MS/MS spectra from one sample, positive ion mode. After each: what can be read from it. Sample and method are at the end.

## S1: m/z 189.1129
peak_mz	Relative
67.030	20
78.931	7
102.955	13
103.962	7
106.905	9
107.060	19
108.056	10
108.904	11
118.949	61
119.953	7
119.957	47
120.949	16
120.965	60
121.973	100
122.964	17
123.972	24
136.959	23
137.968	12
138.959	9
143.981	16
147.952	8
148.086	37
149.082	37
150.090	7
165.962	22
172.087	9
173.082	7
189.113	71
Likely inorganic or metal-containing ion. This scan alone may not settle the call. (p = 0.78). RT = 493 s

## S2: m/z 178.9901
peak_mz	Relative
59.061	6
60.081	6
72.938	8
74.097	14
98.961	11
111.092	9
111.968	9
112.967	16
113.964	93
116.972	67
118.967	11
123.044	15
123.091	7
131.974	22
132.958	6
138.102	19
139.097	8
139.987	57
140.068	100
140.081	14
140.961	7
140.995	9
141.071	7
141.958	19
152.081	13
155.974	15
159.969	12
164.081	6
Likely inorganic or metal-containing ion. (p = 0.80). RT = 495 s

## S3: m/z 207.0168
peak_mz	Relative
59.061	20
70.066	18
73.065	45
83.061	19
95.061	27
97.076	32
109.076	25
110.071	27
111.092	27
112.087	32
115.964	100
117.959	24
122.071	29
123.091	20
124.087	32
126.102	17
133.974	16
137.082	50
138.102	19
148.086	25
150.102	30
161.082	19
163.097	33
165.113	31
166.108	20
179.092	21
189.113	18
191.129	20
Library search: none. No formula scored well. Fragments with one fitting formula: 95.061 C5H7N2+, 83.061 C4H7N2+. RT = 480 s

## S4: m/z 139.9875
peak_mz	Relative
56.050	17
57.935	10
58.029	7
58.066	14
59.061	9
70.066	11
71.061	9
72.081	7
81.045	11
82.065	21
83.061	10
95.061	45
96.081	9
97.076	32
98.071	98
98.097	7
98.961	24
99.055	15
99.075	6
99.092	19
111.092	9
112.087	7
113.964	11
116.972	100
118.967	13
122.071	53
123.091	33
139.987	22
Likely inorganic or metal-containing ion. This scan alone may not settle the call. (p = 0.78). RT = 488 s

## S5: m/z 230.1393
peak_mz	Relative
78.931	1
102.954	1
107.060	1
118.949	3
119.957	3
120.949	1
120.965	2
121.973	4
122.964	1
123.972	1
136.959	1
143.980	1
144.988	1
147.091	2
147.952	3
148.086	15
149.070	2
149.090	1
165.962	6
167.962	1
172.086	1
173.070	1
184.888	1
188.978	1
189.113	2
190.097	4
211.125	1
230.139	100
The ion is C12H16N5+. This scan alone may not settle the call. RT = 494 s

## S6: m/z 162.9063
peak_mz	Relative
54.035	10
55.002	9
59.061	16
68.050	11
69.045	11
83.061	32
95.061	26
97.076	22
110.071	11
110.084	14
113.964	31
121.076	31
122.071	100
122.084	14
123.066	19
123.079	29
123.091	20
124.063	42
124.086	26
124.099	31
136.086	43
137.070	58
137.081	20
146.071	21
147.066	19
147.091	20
Likely inorganic or metal-containing ion. This scan alone may not settle the call. (p = 0.78). RT = 495 s

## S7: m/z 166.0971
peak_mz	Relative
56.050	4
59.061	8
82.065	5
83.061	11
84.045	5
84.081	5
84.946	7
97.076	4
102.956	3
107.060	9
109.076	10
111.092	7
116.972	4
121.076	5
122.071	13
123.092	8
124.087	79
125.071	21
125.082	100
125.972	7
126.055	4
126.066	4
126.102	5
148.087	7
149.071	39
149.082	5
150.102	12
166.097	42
Ion C8H12N3O+, likely [M+H]+ of C8H11N3O; structure open. (p = 0.81). RT = 492 s

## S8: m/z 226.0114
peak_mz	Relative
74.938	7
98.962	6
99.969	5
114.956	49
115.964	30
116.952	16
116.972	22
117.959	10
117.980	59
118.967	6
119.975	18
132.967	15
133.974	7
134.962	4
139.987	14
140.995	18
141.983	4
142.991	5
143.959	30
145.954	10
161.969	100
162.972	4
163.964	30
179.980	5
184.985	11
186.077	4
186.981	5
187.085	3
Likely inorganic or metal-containing ion. (p = 0.80). RT = 485 s

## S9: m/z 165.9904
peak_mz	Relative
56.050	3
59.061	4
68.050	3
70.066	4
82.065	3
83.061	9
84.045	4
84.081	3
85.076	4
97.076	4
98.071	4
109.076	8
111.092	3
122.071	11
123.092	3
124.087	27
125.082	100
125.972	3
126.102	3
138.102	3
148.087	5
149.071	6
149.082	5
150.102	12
Likely inorganic or metal-containing ion. This scan alone may not settle the call. (p = 0.78). RT = 491 s

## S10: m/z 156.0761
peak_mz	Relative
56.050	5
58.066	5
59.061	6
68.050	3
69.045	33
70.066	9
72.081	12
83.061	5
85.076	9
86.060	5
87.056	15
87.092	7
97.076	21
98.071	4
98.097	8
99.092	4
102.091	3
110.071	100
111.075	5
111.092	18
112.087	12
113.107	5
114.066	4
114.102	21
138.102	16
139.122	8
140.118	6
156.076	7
[M+H]+ of C6H9N3O2; best candidate, uncertain: histidine, NC(Cc1c[nH]cn1)C(=O)O. (p = 0.63). RT = 481 s.
Possible structures for C6H9N3O2 [M+H]+ (probability): histidine, NC(Cc1c[nH]cn1)C(=O)O, p=0.63 | something else, p=0.37

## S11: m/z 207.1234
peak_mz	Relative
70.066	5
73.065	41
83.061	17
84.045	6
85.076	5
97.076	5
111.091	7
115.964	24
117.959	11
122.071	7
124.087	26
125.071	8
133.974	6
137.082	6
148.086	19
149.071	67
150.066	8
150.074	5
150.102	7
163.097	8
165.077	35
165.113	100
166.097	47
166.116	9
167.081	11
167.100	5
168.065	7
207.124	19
Ion formula probably C10H15N4O+. (p = 0.88). RT = 492 s

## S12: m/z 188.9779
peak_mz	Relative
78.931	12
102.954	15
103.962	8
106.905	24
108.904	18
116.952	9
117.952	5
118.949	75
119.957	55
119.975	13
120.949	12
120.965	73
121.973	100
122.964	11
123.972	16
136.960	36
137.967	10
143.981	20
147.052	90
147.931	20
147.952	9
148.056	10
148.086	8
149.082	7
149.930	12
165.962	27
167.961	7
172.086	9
Likely inorganic or metal-containing ion. (p = 0.80). RT = 494 s

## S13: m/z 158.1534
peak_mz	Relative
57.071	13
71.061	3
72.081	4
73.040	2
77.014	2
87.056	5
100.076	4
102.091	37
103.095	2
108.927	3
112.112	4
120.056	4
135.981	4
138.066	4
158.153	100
Ion C9H20NO+, likely [M+H]+ of C9H19NO; structure open. (p = 0.84). RT = 492 s

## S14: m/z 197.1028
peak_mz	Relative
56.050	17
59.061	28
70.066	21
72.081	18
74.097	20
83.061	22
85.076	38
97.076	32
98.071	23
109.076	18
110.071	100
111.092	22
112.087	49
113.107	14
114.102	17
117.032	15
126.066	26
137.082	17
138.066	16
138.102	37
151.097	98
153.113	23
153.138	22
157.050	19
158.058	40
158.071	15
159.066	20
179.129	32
Ion formula probably C8H13N4O2+. (p = 0.88). RT = 487 s

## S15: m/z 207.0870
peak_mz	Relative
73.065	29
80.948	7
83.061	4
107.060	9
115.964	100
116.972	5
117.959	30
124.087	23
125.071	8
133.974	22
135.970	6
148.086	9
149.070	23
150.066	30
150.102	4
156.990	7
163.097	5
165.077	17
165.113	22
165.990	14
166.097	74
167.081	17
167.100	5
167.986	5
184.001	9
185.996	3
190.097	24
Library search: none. No formula scored well. Precursor loses C2H2O to 165.077. Fragments with one fitting formula: 148.086 C8H10N3+, 125.071 C6H9N2O+, 124.087 C6H10N3+, 107.060 C6H7N2+. RT = 494 s

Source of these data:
Sample origin: Homo sapiens
MS platform: Q Exactive
Sample metadata: material: blood plasma
Dataset: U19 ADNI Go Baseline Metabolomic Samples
Keywords: plasma
